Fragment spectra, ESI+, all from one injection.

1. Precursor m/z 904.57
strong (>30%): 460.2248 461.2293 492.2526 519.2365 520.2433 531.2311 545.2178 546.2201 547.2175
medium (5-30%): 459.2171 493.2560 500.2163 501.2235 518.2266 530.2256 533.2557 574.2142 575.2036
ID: Likely formula C55H74N4O7 ([M+H]+, ion C55H75N4O7+). Likely class: Tetrapyrroles and derivatives. What was isolated is the M+1 isotope of that ion. Elutes at 0.8 min.

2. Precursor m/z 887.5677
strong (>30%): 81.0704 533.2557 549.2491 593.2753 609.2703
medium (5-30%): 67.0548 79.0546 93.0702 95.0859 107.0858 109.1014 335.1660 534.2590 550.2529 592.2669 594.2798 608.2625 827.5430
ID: Small ions: 109.1014 C8H13+, 107.0858 C8H11+, 95.0859 C7H11+, 93.0702 C7H9+, 81.0704 C6H9+, 79.0546 C6H7+, 67.0548 C5H7+. Elutes at 0.8 min.

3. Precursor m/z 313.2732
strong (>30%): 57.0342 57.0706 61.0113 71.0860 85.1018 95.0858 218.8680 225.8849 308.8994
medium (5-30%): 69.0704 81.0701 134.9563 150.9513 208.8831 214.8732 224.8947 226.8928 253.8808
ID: Small ions: 95.0858 C7H11+, 85.1018 C6H13+, 81.0701 C6H9+, 71.0860 C5H11+, 69.0704 C5H9+, 57.0706 C4H9+, 57.0342 C3H5O+. Elutes at 0.8 min.

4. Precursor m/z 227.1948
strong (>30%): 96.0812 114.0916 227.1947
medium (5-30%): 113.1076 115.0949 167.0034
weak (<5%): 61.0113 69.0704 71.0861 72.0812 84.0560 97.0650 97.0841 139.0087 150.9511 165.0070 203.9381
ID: Unassigned. Elutes at 1.1 min.

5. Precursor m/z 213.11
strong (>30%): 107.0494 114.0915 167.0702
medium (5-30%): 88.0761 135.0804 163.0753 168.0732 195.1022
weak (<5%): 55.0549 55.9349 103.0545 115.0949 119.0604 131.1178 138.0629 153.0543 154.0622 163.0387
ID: Small ions: 88.0761 C4H10NO+. Elutes at 1.6 min.

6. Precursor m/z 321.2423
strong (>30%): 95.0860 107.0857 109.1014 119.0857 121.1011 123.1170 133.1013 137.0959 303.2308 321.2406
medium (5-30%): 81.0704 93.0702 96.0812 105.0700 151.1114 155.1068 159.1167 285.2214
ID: Small ions: 159.1167 C12H15+, 155.1068 C9H15O2+, 119.0857 C9H11+, 109.1014 C8H13+, 107.0857 C8H11+, 105.0700 C8H9+, 96.0812 C6H10N+, 95.0860 C7H11+, 93.0702 C7H9+, 81.0704 C6H9+. Elutes at 1.7 min.

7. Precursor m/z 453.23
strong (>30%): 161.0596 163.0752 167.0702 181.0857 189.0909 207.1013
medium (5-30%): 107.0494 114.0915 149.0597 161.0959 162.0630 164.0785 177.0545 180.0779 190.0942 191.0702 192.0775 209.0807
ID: Tentative composition C23H34NO8+. What was isolated is the M+1 isotope of that ion. Elutes at 1.7 min.

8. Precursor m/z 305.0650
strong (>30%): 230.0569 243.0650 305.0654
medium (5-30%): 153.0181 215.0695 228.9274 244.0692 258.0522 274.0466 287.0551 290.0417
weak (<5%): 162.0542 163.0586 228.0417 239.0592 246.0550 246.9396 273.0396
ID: No annotation. Elutes at 1.8 min.

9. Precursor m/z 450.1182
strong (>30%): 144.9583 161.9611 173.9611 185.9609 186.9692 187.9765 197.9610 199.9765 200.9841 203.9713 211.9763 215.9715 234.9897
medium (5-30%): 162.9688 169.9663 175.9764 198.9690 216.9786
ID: Unknown. Elutes at 1.8 min.

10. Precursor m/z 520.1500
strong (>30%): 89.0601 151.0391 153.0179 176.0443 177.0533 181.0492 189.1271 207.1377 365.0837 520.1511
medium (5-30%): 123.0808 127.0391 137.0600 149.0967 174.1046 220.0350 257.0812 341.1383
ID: Small ions: 149.0967 C10H13O+, 127.0391 C6H7O3+, 123.0808 C8H11O+, 89.0601 C4H9O2+. Possible markers: 89.0601 (polyethylene glycol unit). Elutes at 2.0 min.

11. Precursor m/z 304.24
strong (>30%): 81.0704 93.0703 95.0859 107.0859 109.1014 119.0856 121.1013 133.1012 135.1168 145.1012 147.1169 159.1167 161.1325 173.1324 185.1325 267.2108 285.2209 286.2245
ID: Small ions: 173.1324 C13H17+, 161.1325 C12H17+, 159.1167 C12H15+, 145.1012 C11H13+, 119.0856 C9H11+, 109.1014 C8H13+, 107.0859 C8H11+, 95.0859 C7H11+, 93.0703 C7H9+, 81.0704 C6H9+. Elutes at 2.1 min.

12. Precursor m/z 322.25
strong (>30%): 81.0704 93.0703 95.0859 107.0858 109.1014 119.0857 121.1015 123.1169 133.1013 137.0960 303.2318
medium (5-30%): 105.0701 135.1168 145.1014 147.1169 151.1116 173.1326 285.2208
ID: Small ions: 173.1326 C13H17+, 145.1014 C11H13+, 119.0857 C9H11+, 109.1014 C8H13+, 107.0858 C8H11+, 105.0701 C8H9+, 95.0859 C7H11+, 93.0703 C7H9+, 81.0704 C6H9+. Elutes at 2.1 min.

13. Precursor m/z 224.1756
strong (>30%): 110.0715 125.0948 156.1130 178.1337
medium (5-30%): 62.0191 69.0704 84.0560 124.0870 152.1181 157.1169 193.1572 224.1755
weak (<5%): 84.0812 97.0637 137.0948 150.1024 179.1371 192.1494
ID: Small ions: 156.1130 C7H14N3O+, 152.1181 C8H14N3+, 124.0870 C6H10N3+, 110.0715 C5H8N3+, 84.0560 C3H6N3+, 69.0704 C5H9+. Possible markers: 110.0715 (histidine immonium). Elutes at 2.5 min.

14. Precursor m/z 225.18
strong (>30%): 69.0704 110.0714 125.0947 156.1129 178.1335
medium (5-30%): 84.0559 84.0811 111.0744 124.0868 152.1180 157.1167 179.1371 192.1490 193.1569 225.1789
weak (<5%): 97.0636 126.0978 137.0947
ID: Tentative composition C12H22N3O+. What was isolated is the M+1 isotope of that ion. Elutes at 2.5 min.

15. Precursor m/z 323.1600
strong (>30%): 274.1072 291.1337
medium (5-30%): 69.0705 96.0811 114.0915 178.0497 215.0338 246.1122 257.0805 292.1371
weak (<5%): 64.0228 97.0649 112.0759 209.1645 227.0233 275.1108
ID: Small ions: 114.0915 C6H12NO+, 96.0811 C6H10N+, 69.0705 C5H9+. Elutes at 2.5 min.

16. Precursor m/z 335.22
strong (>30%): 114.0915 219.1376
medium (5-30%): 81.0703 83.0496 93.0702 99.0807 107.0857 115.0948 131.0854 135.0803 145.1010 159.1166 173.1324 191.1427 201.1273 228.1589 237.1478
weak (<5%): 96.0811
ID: Small ions: 173.1324 C13H17+, 159.1166 C12H15+, 145.1010 C11H13+, 131.0854 C10H11+, 114.0915 C6H12NO+, 107.0857 C8H11+, 99.0807 C6H11O+, 93.0702 C7H9+, 83.0496 C5H7O+, 81.0703 C6H9+. Elutes at 2.6 min.

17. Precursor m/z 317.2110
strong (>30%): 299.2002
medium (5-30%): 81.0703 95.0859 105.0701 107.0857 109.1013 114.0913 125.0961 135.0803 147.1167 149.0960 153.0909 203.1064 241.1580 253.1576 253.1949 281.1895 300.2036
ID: Small ions: 125.0961 C8H13O+, 114.0913 C6H12NO+, 109.1013 C8H13+, 107.0857 C8H11+, 105.0701 C8H9+, 95.0859 C7H11+, 81.0703 C6H9+. Elutes at 2.6 min.

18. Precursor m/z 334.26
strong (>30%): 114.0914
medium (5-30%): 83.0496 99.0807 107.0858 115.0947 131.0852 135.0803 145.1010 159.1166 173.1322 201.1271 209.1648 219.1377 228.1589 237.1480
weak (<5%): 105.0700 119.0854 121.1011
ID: Small ions: 131.0852 C10H11+, 114.0914 C6H12NO+, 107.0858 C8H11+, 99.0807 C6H11O+, 83.0496 C5H7O+. Elutes at 2.6 min.

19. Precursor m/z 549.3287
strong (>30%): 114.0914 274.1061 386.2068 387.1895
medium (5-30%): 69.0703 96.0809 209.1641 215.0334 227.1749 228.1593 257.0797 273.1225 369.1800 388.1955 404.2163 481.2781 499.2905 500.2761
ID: Small ions: 114.0914 C6H12NO+, 96.0809 C6H10N+, 69.0703 C5H9+. Elutes at 2.8 min.

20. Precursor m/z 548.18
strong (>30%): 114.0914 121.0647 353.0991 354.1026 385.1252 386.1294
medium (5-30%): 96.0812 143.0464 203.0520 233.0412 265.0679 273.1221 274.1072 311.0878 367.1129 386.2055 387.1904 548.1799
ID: Tentative composition C25H32NaO12+. What was isolated is the M+1 isotope of that ion. Elutes at 2.8 min.

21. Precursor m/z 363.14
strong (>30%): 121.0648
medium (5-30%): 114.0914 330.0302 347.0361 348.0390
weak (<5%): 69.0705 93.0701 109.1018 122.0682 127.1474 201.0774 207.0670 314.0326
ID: Small ions: 121.0648 C8H9O+, 114.0914 C6H12NO+. Elutes at 2.8 min.

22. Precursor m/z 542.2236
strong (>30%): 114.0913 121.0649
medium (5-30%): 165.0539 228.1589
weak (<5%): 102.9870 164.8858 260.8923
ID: Small ions: 121.0649 C8H9O+, 114.0913 C6H12NO+. Elutes at 2.8 min.

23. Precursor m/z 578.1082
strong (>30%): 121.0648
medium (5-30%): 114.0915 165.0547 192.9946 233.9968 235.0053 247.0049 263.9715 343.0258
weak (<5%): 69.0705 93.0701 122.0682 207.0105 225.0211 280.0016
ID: Small ions: 121.0648 C8H9O+, 114.0915 C6H12NO+. Elutes at 2.8 min.

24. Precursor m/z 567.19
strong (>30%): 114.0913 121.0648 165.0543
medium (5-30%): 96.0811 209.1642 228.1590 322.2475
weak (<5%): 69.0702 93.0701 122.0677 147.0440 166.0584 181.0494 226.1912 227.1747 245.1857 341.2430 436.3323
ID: Small ions: 121.0648 C8H9O+, 114.0913 C6H12NO+, 96.0811 C6H10N+. Elutes at 2.9 min.

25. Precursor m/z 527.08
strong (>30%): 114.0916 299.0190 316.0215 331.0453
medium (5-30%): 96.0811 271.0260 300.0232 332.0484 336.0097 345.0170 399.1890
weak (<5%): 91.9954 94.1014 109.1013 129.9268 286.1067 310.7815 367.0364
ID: Small ions: 114.0916 C6H12NO+, 96.0811 C6H10N+. Elutes at 2.9 min.

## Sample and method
Source: Euphorbiaceae
MS platform: Q-Exactive Plus
Preparation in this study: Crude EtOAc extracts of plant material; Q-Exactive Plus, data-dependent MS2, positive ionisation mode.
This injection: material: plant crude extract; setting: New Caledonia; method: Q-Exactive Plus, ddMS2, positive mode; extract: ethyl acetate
Data set: New Caledonian Euphorbiaceae part1
Repository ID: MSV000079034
